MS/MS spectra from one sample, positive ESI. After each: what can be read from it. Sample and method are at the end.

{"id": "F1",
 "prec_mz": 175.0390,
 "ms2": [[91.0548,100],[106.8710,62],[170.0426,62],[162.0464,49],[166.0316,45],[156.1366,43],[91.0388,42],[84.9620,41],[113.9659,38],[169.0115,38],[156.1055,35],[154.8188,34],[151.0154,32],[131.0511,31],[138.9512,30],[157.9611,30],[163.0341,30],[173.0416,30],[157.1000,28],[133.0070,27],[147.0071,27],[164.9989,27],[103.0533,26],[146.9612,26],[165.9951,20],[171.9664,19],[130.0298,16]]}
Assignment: Mass differences fit C2H4 to 147.0071. Fragments with one fitting formula: 91.0548 C7H7+. Commonly read as 91.0548 (benzyl or tropylium), though other structures fit. Retention 2.1 min.

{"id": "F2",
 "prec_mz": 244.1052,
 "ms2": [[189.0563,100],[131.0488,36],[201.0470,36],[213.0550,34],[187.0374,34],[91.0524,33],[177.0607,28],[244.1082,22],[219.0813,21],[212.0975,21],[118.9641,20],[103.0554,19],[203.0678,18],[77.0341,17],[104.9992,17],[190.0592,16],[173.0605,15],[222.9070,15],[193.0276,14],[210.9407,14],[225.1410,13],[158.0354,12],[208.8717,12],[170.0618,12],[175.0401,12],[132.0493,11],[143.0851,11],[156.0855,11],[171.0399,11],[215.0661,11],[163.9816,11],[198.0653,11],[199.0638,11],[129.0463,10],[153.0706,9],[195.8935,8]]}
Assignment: Best ion formula, uncertain: C15H15O3+. The selected precursor is its M+1 isotope peak. Retention 15.0 min.

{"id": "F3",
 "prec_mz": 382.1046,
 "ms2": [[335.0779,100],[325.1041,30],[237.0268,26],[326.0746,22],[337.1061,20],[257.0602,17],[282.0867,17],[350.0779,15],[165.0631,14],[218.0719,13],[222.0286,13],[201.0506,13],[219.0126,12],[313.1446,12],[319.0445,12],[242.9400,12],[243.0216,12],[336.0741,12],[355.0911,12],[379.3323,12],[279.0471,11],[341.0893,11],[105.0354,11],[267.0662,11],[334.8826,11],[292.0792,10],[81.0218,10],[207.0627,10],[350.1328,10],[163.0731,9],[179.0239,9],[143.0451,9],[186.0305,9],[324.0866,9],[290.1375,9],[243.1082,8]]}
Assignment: Mass differences fit HCN to 355.0911, CH4O to 350.0779. Retention 3.4 min.

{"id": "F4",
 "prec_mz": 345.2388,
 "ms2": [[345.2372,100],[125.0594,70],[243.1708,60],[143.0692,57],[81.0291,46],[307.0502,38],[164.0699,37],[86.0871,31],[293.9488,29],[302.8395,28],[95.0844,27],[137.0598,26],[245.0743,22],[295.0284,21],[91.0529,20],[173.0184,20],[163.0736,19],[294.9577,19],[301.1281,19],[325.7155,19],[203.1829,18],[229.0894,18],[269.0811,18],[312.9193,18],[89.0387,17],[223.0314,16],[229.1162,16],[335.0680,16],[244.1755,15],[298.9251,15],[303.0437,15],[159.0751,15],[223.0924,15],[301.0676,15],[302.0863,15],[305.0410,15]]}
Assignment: Fragments with one fitting formula: 89.0387 C7H5+. Ranked ion formulas (unconfirmed): C17H33N2O5+ (51% of fragment height). Retention 1.8 min.

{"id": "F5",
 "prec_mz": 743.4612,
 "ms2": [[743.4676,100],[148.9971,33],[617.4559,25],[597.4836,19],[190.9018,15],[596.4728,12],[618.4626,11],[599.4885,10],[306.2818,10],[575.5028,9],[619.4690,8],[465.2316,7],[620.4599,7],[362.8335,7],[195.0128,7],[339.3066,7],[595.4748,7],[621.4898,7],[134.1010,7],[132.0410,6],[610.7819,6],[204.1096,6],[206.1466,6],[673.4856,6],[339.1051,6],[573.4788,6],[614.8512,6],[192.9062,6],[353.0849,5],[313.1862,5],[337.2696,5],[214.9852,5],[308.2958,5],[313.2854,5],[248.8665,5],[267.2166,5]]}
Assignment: Best ion formula, uncertain: C41H69NaO8P+. Another ion of the same compound would help confirm this. Retention 12.8 min.

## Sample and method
Species: Citrus sinensis
MS platform: maXis 4G
Preparation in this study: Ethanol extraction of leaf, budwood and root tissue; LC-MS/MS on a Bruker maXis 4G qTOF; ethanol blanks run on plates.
Material: Budwood
Strain: Valencia scion
Health: Sick
Extract: ethanol
Setting: orchard grove
Disease rating: 5
Genotype: rootstock Swingle
Title: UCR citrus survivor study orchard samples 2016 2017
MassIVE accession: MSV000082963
